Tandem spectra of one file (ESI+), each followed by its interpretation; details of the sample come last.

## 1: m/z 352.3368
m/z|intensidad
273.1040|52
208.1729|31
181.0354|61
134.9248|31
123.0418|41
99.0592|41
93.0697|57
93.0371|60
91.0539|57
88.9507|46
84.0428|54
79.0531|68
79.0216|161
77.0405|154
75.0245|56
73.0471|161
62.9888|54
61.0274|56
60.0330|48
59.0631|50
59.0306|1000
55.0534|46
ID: Fragments with one fitting formula: 93.0697 C7H9+, 91.0539 C7H7+, 79.0531 C6H7+, 61.0274 C2H5O2+. Elutes at 23.3 min.

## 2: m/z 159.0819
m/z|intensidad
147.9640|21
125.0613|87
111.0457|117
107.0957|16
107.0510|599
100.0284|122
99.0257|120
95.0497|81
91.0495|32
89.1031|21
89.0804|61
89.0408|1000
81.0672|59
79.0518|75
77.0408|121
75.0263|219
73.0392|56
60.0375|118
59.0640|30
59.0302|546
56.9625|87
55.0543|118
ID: Fragments with one fitting formula: 55.0543 C4H7+. Elutes at 23.3 min.

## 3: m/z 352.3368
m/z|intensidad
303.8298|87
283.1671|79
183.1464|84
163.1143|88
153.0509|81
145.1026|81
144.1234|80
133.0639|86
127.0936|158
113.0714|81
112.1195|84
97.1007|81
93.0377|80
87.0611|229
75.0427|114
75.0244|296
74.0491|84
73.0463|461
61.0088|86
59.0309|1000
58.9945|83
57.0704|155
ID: Fragments with one fitting formula: 97.1007 C7H13+, 75.0427 C3H7O2+, 57.0704 C4H9+. Elutes at 23.1 min.

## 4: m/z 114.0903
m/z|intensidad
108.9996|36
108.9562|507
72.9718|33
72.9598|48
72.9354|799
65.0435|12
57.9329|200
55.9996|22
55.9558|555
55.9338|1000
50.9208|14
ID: Likely inorganic or metal-containing ion. Elutes at 23.0 min.

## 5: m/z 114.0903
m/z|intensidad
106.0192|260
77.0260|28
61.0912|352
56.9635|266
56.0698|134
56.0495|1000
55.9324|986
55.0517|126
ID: C6H12NO+; most likely C6H11NO as [M+H]+. No structure assigned. Some main peaks are unassigned, so the spectrum may be mixed. Elutes at 23.2 min.

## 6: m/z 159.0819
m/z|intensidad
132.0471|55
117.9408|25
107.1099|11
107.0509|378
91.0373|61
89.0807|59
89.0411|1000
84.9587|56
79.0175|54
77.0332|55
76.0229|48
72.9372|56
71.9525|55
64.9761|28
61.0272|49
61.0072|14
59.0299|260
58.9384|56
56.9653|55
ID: Ranked ion formulas (unconfirmed): C8H15OS+ (score 0.22, explains 36%). Fragments with one fitting formula: 79.0175 C5H3O+. Elutes at 23.1 min.

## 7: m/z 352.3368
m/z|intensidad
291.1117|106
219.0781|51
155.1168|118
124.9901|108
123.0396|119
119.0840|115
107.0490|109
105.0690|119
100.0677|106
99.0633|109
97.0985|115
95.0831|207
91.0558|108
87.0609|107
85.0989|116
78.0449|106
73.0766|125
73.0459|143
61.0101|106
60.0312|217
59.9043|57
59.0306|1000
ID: Fragments with one fitting formula: 119.0840 C9H11+, 107.0490 C7H7O+, 105.0690 C8H9+. Elutes at 23.1 min.

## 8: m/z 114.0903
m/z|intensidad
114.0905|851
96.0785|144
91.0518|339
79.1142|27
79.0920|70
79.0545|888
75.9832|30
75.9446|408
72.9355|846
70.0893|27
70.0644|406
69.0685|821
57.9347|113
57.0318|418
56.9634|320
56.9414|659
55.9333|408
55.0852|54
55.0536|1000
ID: C6H12NO+; most likely C6H11NO as [M+H]+. No structure assigned. Elutes at 23.2 min.

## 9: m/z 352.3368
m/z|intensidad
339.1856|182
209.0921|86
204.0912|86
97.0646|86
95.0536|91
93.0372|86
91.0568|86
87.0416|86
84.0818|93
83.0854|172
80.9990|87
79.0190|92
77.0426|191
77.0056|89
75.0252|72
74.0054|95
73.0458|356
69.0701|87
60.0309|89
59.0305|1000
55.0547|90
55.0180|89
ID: Fragments with one fitting formula: 97.0646 C6H9O+, 83.0854 C6H11+, 69.0701 C5H9+, 55.0547 C4H7+, 55.0180 C3H3O+. Elutes at 23.0 min.

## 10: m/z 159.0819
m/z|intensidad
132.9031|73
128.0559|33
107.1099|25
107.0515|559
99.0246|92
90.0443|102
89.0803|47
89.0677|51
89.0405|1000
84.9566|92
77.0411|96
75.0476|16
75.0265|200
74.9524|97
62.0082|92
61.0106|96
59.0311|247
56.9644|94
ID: Ranked ion formulas (unconfirmed): C8H15OS+ (score 0.44, explains 49%). Elutes at 23.0 min.

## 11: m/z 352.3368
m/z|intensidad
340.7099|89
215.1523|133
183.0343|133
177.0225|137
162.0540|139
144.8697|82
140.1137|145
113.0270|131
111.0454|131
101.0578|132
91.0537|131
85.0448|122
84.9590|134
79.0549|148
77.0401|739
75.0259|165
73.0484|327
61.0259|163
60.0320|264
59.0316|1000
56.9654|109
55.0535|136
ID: Fragments with one fitting formula: 91.0537 C7H7+, 55.0535 C4H7+. Elutes at 23.4 min.

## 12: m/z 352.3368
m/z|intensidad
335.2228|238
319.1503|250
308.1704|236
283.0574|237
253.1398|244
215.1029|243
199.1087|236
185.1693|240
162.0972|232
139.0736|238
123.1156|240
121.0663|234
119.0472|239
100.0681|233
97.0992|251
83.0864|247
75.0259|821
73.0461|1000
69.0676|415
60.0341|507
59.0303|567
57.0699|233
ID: Fragments with one fitting formula: 123.1156 C9H15+, 57.0699 C4H9+. Elutes at 23.2 min.

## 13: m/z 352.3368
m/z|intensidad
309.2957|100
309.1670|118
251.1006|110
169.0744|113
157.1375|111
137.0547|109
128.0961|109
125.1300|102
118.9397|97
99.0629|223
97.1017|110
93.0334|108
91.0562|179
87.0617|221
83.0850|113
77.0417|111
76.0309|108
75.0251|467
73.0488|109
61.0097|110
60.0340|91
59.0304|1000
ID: Fragments with one fitting formula: 93.0334 C6H5O+, 83.0850 C6H11+. Elutes at 23.4 min.

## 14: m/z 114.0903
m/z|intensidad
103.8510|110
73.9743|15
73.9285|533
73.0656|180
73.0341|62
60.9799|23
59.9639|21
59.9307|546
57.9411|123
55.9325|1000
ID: Ion formula probably C6H12NO+. Some main peaks are unassigned, so the spectrum may be mixed. Elutes at 23.4 min.

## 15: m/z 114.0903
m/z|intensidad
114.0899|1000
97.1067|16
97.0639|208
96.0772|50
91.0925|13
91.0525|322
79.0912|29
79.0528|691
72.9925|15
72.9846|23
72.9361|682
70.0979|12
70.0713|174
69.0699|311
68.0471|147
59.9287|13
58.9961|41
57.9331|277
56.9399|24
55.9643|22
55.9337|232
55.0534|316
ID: Ion formula C6H12NO+; adduct and structure open. Elutes at 23.1 min.

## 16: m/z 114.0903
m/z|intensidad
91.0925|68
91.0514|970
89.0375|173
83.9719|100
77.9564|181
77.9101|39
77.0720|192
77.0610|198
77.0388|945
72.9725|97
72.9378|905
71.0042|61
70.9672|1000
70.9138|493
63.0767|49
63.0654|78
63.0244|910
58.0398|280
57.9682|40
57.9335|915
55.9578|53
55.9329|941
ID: Ion formula probably C6H12NO+. Some main peaks are unassigned, so the spectrum may be mixed. Elutes at 23.3 min.

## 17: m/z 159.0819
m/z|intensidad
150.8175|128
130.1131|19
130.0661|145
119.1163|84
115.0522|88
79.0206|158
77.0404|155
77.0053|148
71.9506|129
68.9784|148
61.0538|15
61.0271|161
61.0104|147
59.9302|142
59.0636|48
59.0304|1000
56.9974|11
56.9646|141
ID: Unassigned. Elutes at 23.2 min.

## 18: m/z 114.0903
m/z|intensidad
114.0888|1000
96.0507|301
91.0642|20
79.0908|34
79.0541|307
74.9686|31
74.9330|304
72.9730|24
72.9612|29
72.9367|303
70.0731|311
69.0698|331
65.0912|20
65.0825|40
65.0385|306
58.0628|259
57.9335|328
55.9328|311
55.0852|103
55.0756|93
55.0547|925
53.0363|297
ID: Losses from the precursor: H2O + NH3 to 79.0541, CH3NO to 69.0698. Fragments with one fitting formula: 69.0698 C5H9+, 55.0547 C4H7+. Elutes at 23.4 min.

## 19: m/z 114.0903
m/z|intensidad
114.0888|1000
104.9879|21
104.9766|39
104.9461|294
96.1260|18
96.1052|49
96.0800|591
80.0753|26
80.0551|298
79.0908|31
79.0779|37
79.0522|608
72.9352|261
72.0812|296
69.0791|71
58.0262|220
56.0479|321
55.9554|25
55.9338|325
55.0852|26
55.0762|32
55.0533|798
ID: Losses from the precursor: H2O to 96.0800, H2O + NH3 to 79.0522. Fragments with one fitting formula: 96.0800 C6H10N+, 72.0812 C4H10N+, 55.0533 C4H7+. Elutes at 23.3 min.

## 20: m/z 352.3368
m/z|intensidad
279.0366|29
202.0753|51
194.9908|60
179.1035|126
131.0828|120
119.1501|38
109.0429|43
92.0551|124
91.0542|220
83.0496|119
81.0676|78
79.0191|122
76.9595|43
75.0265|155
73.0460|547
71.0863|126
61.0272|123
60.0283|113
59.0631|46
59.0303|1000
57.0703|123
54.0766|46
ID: Fragments with one fitting formula: 91.0542 C7H7+, 61.0272 C2H5O2+, 57.0703 C4H9+. Possible markers: 91.0542 (benzyl or tropylium). Elutes at 23.2 min.

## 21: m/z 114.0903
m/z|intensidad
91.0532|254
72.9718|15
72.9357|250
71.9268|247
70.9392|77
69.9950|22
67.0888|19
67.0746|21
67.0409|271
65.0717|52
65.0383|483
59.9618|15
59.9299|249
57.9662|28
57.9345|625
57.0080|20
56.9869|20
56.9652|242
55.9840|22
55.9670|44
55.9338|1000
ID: Likely inorganic or metal-containing ion. Elutes at 23.1 min.

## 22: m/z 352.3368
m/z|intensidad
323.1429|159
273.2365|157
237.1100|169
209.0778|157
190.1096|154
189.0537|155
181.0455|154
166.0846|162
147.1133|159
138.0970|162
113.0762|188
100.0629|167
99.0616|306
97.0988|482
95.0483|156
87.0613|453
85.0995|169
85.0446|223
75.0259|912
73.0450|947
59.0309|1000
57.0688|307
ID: Fragments with one fitting formula: 85.0995 C6H13+, 57.0688 C4H9+. Elutes at 23.3 min.

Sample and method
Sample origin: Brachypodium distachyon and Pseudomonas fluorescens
Mass spectrometer: 6520 Quadrupole Time-of-Flight LC/MS
Material: plant growth solution
Strain: Bd21 and SBW25
Study: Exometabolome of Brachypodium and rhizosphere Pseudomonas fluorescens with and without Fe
